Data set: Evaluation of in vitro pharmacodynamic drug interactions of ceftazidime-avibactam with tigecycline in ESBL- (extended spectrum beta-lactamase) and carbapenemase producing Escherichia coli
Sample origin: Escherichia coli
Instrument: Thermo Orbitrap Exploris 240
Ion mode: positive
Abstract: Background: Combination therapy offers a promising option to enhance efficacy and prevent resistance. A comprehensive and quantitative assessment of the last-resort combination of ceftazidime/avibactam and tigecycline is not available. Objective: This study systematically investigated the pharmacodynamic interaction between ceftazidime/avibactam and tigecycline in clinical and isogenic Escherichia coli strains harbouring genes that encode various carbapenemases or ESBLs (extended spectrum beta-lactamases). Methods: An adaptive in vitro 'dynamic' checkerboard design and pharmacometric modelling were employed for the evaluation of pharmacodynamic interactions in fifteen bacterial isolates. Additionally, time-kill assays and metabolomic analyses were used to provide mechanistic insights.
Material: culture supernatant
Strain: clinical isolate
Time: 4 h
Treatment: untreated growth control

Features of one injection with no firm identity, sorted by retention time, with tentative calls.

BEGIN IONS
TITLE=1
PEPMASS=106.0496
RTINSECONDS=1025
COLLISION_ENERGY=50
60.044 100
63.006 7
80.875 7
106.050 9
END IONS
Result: Likely formula C3H7NO3 ([M+H]+, ion C3H8NO3+). (p = 0.85).
Peak assignments: 60.044 C2H6NO+ loss of CH2O2 | 106.050 C3H8NO3+ (precursor)
Candidates for C3H7NO3 [M+H]+, with the chance of each: SERINE, NC(CO)C(=O)O (24%) | other (76%)

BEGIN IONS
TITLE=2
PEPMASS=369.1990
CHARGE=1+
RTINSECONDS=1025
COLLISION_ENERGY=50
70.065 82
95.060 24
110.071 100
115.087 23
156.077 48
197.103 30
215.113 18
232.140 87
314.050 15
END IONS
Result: Likely formula C14H24N8O4 ([M+H]+, ion C14H25N8O4+). (p = 0.99).
Peak assignments: 70.065 C4H8N+ | 95.060 C5H7N2+ | 110.071 C5H8N3+ | 115.087 C5H11N2O+ | 156.077 C6H10N3O2+ | 197.103 C8H13N4O2+ | 215.113 C8H15N4O3+ | 232.140 C8H18N5O3+
Candidates for C14H24N8O4 [M+H]+, with the chance of each: NCC(=O)NC(CCCN=C(N)N)C(=O)NC(Cc1cnc[nH]1)C(=O)O (14%) | NC(N)=NCCCC(N)C(=O)NCC(=O)NC(Cc1cnc[nH]1)C(=O)O (9%) | other (77%)

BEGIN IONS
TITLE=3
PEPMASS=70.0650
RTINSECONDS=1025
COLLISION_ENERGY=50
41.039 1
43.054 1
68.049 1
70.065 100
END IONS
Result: Ion formula C4H8N+; adduct and structure open. Possibly formed in the source. (p = 0.99).
Peak assignments: 41.039 C3H5+ loss of CH3N | 43.054 C3H7+ loss of HCN | 70.065 C4H8N+ (precursor)

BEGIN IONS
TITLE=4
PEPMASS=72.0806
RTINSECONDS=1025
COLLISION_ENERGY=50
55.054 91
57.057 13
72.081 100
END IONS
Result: Ion formula C4H10N+; adduct and structure open. (p = 1.00).
Peak assignments: 55.054 C4H7+ loss of NH3 | 72.081 C4H10N+ (precursor)

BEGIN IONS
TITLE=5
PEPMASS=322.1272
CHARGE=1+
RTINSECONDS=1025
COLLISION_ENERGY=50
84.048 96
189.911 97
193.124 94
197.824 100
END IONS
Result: Ion formula C12H21KN5O3+; adduct and structure open. Another ion of the same compound would help confirm this. Some main peaks are unassigned, so the spectrum may be mixed.

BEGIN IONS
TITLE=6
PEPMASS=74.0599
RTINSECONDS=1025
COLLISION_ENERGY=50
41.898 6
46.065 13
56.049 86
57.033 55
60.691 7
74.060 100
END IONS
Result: Likely formula C3H7NO ([M+H]+, ion C3H8NO+). (p = 0.89).
Peak assignments: 46.065 C2H8N+ loss of CO | 56.049 C3H6N+ loss of H2O | 57.033 C3H5O+ loss of NH3 | 74.060 C3H8NO+ (precursor)
Candidates for C3H7NO [M+H]+, with the chance of each: Aminoacetone, CC(=O)CN (39%) | Propanamide, CCC(N)=O (9%) | 2-aminoprop-2-en-1-ol, C=C(N)CO (3%) | other (49%)

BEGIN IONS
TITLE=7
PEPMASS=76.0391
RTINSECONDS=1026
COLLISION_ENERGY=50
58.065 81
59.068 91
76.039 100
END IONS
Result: Best ion formula, uncertain: C2H6NO2+. Some main peaks are unassigned, so the spectrum may be mixed.

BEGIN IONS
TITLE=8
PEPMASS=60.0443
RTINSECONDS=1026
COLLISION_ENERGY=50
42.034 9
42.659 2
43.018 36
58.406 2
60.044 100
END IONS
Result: [M+H]+ of C2H5NO; a weak lead is Acetamide, CC(N)=O or something close to it. Likely class: Carboximidic acids and derivatives. (p = 0.52).
Peak assignments: 42.034 C2H4N+ loss of H2O | 43.018 C2H3O+ loss of NH3 | 60.044 C2H6NO+ (precursor)
Candidates for C2H5NO [M+H]+, with the chance of each: Acetamide, CC(N)=O (48%) | other (52%)

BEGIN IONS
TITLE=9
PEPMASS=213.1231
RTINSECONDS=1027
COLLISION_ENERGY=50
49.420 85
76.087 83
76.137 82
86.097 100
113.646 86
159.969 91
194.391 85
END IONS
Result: Best ion formula, uncertain: C10H17N2O3+. Some main peaks are unassigned, so the spectrum may be mixed.

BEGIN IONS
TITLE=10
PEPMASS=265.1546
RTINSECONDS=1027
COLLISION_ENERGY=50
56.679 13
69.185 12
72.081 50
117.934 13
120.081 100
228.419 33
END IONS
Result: [M+H]+ of C14H20N2O3; a weak lead is Phenylalanylvaline, CC(C)C(NC(=O)C(N)Cc1ccccc1)C(=O)O or something close to it. (p = 0.56).
Peak assignments: 72.081 C4H10N+ | 120.081 C8H10N+
Candidates for C14H20N2O3 [M+H]+, with the chance of each: Phenylalanylvaline, CC(C)C(NC(=O)C(N)Cc1ccccc1)C(=O)O (29%) | Valylphenylalanine, CC(C)C(N)C(=O)NC(Cc1ccccc1)C(=O)O (7%) | other (64%)

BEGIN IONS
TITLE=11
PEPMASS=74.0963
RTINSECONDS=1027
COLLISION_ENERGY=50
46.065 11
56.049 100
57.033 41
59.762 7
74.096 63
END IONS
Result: Best ion formula, uncertain: C4H12N+. The spectrum may be mixed.

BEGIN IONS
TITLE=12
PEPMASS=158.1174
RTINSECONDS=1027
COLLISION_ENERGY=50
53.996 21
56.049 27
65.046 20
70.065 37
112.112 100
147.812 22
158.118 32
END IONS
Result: Likely formula C8H15NO2 ([M+H]+, ion C8H16NO2+). (p = 0.80).
Peak assignments: 56.049 C3H6N+ | 70.065 C4H8N+ loss of C4H8O2 | 112.112 C7H14N+ loss of CH2O2 | 158.118 C8H16NO2+ (precursor)
Candidates for C8H15NO2 [M+H]+, with the chance of each: 2-(ethenylamino)-4-methylpentanoic acid, C=CNC(CC(C)C)C(=O)O (18%) | 2-methyl-4-(2-methylpropyl)-1,3-oxazolidin-5-one, CC(C)CC1NC(C)OC1=O (9%) | 2-(pentylideneamino)propanoic acid, CCCCC=NC(C)C(=O)O (6%) | C=CNC(C(=O)O)C(C)CC (in silico) (5%) | other (62%)

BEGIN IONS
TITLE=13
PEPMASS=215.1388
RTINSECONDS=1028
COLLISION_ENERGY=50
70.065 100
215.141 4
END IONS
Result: [M+H]+ of C10H18N2O3; probably H-Pro-Val-OH, CC(C)C(NC(=O)C1CCCN1)C(=O)O or a near isomer. (p = 0.78).
Peak assignments: 70.065 C4H8N+ | 215.141 C10H19N2O3+ (precursor)
Candidates for C10H18N2O3 [M+H]+, with the chance of each: H-Pro-Val-OH, CC(C)C(NC(=O)C1CCCN1)C(=O)O (78%) | other (22%)

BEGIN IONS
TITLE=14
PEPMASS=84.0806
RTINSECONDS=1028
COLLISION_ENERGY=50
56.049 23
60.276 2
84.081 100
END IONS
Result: Ion formula C5H10N+; adduct and structure open. This scan alone may not settle the call. (p = 0.98).
Peak assignments: 56.049 C3H6N+ loss of C2H4 | 84.081 C5H10N+ (precursor)
Candidates for C5H11NO [M+H-H2O]+, with the chance of each: Prolinol, OCC1CCCN1 (16%) | other (84%)

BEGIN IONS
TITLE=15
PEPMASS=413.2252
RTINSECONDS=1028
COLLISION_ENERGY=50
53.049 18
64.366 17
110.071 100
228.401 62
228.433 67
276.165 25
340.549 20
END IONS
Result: Best ion formula, uncertain: C16H29N8O5+. This scan alone may not settle the call. Some main peaks are unassigned, so the spectrum may be mixed.

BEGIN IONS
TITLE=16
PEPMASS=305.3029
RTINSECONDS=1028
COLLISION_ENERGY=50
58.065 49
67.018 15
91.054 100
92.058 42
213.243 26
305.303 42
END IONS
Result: Ion formula C21H38N+; adduct and structure open. The selected precursor is its M+1 isotope peak. (p = 0.95)

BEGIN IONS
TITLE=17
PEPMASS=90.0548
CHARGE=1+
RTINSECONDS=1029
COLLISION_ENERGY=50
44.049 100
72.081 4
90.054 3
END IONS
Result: Tentatively Alanine, CC(N)C(=O)O (C3H7NO2, [M+H]+). Likely class: Carboxylic acids and derivatives. (p = 0.51).
Peak assignments: 44.049 C2H6N+ loss of CH2O2 | 90.054 C3H8NO2+ (precursor)
Candidates for C3H7NO2 [M+H]+, with the chance of each: Alanine, CC(N)C(=O)O (51%) | Sarcosine, CNCC(=O)O (13%) | other (36%)

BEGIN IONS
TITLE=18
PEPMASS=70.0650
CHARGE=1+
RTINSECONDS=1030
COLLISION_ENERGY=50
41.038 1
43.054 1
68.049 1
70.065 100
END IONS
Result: Ion formula C4H8N+; adduct and structure open. Possibly formed in the source. (p = 0.99).
Peak assignments: 41.038 C3H5+ loss of CH3N | 43.054 C3H7+ loss of HCN | 70.065 C4H8N+ (precursor)

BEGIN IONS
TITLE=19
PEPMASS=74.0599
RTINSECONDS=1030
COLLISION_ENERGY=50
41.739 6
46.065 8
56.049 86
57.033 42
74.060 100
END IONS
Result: Likely formula C3H7NO ([M+H]+, ion C3H8NO+). (p = 0.89).
Peak assignments: 46.065 C2H8N+ loss of CO | 56.049 C3H6N+ loss of H2O | 57.033 C3H5O+ loss of NH3 | 74.060 C3H8NO+ (precursor)
Candidates for C3H7NO [M+H]+, with the chance of each: Aminoacetone, CC(=O)CN (39%) | Propanamide, CCC(N)=O (9%) | 2-aminoprop-2-en-1-ol, C=C(N)CO (3%) | other (49%)

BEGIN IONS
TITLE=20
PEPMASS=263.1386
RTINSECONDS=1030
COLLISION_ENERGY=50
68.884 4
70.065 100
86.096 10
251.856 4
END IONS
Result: Best ion formula, uncertain: C14H19N2O3+. (p = 0.71).
Peak assignments: 70.065 C4H8N+ | 86.096 C5H12N+
Candidates for C14H18N2O3 [M+H]+, with the chance of each: Prolylyphenylalanine, O=C(O)C(Cc1ccccc1)NC(=O)C1CCCN1 (29%) | other (71%)

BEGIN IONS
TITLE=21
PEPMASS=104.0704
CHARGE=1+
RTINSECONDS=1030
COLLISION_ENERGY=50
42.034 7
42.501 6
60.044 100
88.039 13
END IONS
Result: Ion formula C4H10NO2+; adduct and structure open. (p = 0.99).
Peak assignments: 42.034 C2H4N+ loss of C2H6O2 | 60.044 C2H6NO+ loss of C2H4O | 88.039 C3H6NO2+ loss of CH4

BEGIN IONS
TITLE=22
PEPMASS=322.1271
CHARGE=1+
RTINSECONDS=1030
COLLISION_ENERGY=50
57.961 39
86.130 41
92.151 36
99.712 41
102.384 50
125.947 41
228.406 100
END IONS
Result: Ion formula C12H21KN5O3+; adduct and structure open. Another ion of the same compound would help confirm this. Some main peaks are unassigned, so the spectrum may be mixed.

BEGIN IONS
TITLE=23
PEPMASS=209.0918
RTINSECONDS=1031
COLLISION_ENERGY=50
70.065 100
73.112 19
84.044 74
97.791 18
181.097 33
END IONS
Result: Ion formula C10H13N2O3+; adduct and structure open. Likely class: Carboxylic acids and derivatives. (p = 1.00).
Peak assignments: 70.065 C4H8N+ | 84.044 C4H6NO+ | 181.097 C9H13N2O2+ loss of CO
Candidates, with the chance of each: 1,7-diazatricyclo[7.3.0.03,7]dodecane-2,6,8-trione, O=C1C2CCC(=O)N2C(=O)C2CCCN12 as [M+H]+ (21%) | Cyclo(Pro-Glu), O=C(O)CCC1NC(=O)C2CCCN2C1=O as [M+H-H2O]+ (10%) | PyroGlu-Pro, O=C1CCC(C(=O)N2CCCC2C(=O)O)N1 as [M+H-H2O]+ (6%) | other (63%)

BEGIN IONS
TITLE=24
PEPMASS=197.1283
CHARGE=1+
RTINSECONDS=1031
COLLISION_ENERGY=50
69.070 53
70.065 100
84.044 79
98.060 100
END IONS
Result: Likely formula C10H16N2O2 ([M+H]+, ion C10H17N2O2+). (p = 0.79).
Peak assignments: 69.070 C5H9+ | 70.065 C4H8N+ | 84.044 C4H6NO+ | 98.060 C5H8NO+ loss of C5H9NO

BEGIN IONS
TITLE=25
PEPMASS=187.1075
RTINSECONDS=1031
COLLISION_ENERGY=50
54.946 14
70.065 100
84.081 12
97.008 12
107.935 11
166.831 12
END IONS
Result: Likely formula C8H14N2O3 ([M+H]+, ion C8H15N2O3+). (p = 0.74).
Peak assignments: 70.065 C4H8N+ | 84.081 C5H10N+
Candidates for C8H14N2O3 [M+H]+, with the chance of each: Alanyl-proline, CC(N)C(=O)N1CCCC1C(=O)O (35%) | Methyl prolylglycinate, COC(=O)CNC(=O)C1CCCN1 (4%) | other (61%)

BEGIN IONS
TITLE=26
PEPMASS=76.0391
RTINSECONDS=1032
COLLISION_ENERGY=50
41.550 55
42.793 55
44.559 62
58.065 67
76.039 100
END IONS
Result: Best ion formula, uncertain: C2H6NO2+. This scan alone may not settle the call. Some main peaks are unassigned, so the spectrum may be mixed.

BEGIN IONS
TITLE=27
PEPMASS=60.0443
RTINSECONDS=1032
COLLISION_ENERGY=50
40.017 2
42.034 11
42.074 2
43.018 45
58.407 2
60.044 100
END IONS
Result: [M+H]+ of C2H5NO; a weak lead is Acetamide, CC(N)=O or something close to it. (p = 0.52).
Peak assignments: 42.034 C2H4N+ loss of H2O | 43.018 C2H3O+ loss of NH3 | 60.044 C2H6NO+ (precursor)
Candidates for C2H5NO [M+H]+, with the chance of each: Acetamide, CC(N)=O (48%) | other (52%)

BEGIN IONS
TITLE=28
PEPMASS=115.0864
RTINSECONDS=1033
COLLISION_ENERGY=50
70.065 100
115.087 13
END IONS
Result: Ion formula C5H11N2O+; adduct and structure open. (p = 1.00).
Peak assignments: 70.065 C4H8N+ loss of CH3NO | 115.087 C5H11N2O+ (precursor)
Candidates, with the chance of each: 3-aminopiperidin-2-one, NC1CCCNC1=O as [M+H]+ (27%) | Ornithine, NCCCC(N)C(=O)O as [M+H-H2O]+ (27%) | prolinamide, NC(=O)C1CCCN1 as [M+H]+ (7%) | other (39%)

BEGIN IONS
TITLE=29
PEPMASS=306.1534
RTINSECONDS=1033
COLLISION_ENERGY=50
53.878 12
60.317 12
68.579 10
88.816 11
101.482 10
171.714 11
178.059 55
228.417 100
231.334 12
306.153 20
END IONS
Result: Ion formula C12H21N5NaO3+; adduct and structure open. Another ion of the same compound would help confirm this. Some main peaks are unassigned, so the spectrum may be mixed.
